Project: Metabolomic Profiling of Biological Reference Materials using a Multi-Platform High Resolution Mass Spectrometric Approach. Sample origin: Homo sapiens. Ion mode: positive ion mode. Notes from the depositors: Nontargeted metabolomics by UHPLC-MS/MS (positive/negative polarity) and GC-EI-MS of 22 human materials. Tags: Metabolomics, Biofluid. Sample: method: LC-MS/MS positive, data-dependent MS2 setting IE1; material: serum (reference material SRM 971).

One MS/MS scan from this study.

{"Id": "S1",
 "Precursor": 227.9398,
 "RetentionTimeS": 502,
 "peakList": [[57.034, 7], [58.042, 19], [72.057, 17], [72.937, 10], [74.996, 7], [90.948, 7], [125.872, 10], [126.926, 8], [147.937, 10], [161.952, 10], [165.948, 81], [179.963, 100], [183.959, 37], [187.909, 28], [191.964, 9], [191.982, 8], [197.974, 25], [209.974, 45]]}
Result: Likely inorganic or metal-containing ion.
